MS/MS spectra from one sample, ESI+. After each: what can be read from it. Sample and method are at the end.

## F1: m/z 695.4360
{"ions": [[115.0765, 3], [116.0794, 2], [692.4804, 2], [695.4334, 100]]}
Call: Composition C36H64NaO11+; not identified further. This ion alone may not settle the call. RT = 7.6 min

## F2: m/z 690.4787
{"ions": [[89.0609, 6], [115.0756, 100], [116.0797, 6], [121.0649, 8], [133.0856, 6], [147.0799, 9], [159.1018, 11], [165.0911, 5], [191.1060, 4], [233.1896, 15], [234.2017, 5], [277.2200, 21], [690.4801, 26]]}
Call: [M+NH4]+ of C36H64O11; best candidate, uncertain: CCCCCCCCc1ccc(OCCOCCOCCOCCOCCOCCOCCOCCOCCOC(=O)CCC)cc1. Confidence 0.61. RT = 7.7 min.
Ranked candidates: CCCCCCCCc1ccc(OCCOCCOCCOCCOCCOCCOCCOCCOCCOC(=O)CCC)cc1 as [M+NH4]+ (0.61); C=COCCOCCOCCOCCOCCOCCOCCOCCOCCOCCOc1ccc(CCCCCCCC)cc1 as [M+NH4]+ (0.06); CCCCCCCCc1ccc(OCCOCCOCCOCCOCCOCCOCCOCCOCCOCCOCCN)cc1 as [M+H]+ (0.05); none of these (0.28)
Peak assignments: m/z 89.0609 C4H9O2+; m/z 115.0756 C6H11O2+; m/z 121.0649 C8H9O+; m/z 159.1018 C8H15O3+; m/z 165.0911 C10H13O2+; m/z 233.1896 C16H25O+; m/z 690.4801 C36H68NO11+ precursor

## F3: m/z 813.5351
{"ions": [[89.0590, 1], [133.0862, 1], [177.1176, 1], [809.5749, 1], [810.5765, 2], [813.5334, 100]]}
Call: Composition C42H78NaO13+; not identified further. This ion alone may not settle the call. RT = 7.7 min

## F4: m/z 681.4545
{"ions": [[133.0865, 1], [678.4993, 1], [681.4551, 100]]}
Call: Ion C36H66NaO10+, likely [M+Na]+ of C36H66O10; structure open. Class: Benzene and substituted derivatives. This ion alone may not settle the call. Confidence 0.88. RT = 7.7 min

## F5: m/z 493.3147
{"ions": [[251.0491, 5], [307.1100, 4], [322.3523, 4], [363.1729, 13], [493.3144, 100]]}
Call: Composition C26H46NaO7+; not identified further. This ion alone may not settle the call. RT = 7.9 min

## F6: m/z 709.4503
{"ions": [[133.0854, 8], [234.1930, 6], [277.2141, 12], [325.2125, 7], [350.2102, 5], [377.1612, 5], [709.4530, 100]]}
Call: Ion C37H66NaO11+, likely [M+Na]+ of C37H66O11; structure open. This ion alone may not settle the call. Confidence 0.87. RT = 7.9 min.
Peak assignments: m/z 277.2141 C16H30NaO2+; m/z 350.2102 C20H30O5+•; m/z 377.1612 C20H25O7+; m/z 709.4530 C37H66NaO11+ precursor

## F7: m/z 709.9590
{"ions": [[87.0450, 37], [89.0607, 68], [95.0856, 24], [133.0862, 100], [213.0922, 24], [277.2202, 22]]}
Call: By mass alone: 95.0856 C7H11+, 89.0607 C4H9O2+, 87.0450 C4H7O2+. Commonly read as 89.0607 (polyethylene glycol unit), though other structures fit. RT = 8.0 min

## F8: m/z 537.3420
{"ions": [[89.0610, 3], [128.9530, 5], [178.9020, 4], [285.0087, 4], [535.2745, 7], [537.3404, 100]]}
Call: Reads as siloxane background ion. A better scan would help confirm this. Confidence 0.83. RT = 8.2 min

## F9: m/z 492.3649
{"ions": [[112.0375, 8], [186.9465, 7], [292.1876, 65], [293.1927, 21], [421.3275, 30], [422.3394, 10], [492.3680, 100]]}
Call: Ion formula probably C27H51NNaO5+. This ion alone may not settle the call. RT = 8.6 min

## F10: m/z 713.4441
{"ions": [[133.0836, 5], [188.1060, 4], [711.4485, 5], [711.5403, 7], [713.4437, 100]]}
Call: Ion formula probably C36H66NaO12+. This ion alone may not settle the call. RT = 8.6 min

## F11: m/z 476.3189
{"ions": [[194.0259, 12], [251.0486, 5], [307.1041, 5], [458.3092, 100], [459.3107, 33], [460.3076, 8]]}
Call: Ion formula probably C28H46NO3S+. Confidence 0.53. RT = 8.7 min.
Peak assignments: m/z 458.3092 C28H44NO2S+ (H2O lost)

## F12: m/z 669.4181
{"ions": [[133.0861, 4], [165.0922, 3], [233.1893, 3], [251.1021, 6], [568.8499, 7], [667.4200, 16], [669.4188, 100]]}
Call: Ion formula probably C34H62NaO11+. This ion alone may not settle the call. RT = 8.7 min

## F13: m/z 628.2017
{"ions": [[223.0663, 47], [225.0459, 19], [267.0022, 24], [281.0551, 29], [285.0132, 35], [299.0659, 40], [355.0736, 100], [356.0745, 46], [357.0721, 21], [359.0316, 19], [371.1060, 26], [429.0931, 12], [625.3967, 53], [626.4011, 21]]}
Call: Reads as siloxane background ion. Confidence 0.95. RT = 8.8 min

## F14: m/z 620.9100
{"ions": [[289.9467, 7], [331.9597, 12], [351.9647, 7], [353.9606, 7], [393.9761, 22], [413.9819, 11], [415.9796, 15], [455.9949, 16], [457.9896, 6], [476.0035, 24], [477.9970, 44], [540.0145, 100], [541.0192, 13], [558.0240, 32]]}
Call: Reads as inorganic or metal-containing ion. Confidence 0.80. RT = 8.9 min

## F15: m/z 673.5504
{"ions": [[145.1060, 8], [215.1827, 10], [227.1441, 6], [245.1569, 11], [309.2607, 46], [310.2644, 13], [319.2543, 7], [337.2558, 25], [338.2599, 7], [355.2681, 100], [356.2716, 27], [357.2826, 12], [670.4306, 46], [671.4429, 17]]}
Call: Not annotated. RT = 9.4 min

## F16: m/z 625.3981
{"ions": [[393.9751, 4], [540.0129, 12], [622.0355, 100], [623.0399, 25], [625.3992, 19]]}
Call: Ion formula probably C34H57O10+. This spectrum alone may not be enough to confirm it. Much of the strong signal is not assigned to this ion. RT = 9.8 min

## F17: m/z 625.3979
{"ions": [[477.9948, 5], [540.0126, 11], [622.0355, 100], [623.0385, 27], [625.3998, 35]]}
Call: Ion formula probably C34H57O10+. This spectrum alone may not be enough to confirm it. Much of the strong signal is not assigned to this ion. RT = 10.3 min

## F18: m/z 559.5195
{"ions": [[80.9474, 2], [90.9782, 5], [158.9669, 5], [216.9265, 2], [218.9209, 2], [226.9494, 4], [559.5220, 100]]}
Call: Reads as inorganic or metal-containing ion. Confidence 0.80. RT = 11.2 min

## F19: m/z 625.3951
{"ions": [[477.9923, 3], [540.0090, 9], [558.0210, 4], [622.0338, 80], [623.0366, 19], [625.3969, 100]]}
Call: Ion formula probably C32H58NaO10+. This ion alone may not settle the call. RT = 11.4 min

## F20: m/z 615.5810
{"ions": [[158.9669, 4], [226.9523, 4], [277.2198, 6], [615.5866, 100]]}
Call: Reads as inorganic or metal-containing ion. A better scan would help confirm this. Confidence 0.78. RT = 11.6 min

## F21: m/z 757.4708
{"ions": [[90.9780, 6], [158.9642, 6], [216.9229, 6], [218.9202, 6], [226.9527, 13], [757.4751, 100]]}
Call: Ion formula probably C38H70NaO13+. This ion alone may not settle the call. RT = 11.7 min

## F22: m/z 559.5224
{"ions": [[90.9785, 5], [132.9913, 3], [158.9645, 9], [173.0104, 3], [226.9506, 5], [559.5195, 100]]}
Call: Reads as inorganic or metal-containing ion. Confidence 0.65. RT = 11.9 min

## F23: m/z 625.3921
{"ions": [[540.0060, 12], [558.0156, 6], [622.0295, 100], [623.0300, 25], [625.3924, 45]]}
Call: Composition C32H58NaO10+; not identified further. This ion alone may not settle the call. Much of the strong signal is not assigned to this ion. RT = 12.1 min

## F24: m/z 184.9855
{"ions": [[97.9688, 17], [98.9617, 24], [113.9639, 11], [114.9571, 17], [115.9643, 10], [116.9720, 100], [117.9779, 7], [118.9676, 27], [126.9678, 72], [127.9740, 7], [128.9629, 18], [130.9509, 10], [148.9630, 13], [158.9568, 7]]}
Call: Reads as inorganic or metal-containing ion. Confidence 0.80. RT = 12.2 min

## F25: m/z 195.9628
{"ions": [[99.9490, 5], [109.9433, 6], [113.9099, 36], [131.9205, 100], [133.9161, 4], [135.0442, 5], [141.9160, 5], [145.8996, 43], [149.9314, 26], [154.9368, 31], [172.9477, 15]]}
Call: Reads as inorganic or metal-containing ion. Confidence 0.80. RT = 12.3 min

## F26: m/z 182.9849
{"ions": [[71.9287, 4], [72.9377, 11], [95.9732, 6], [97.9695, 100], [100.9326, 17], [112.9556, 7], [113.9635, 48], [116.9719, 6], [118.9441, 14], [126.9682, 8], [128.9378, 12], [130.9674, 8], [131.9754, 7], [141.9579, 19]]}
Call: Reads as inorganic or metal-containing ion. Confidence 0.80. RT = 12.3 min

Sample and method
Species: Homo sapiens
MS platform: maXis
Preparation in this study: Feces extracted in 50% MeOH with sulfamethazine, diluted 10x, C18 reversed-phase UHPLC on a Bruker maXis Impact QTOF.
Sample: clinical group: HIV infection with opioid and methamphetamine addiction; extract: 50% methanol; material: feces; method: C18 RP-UHPLC, Bruker maXis Impact; treatment: with buffer
Dataset: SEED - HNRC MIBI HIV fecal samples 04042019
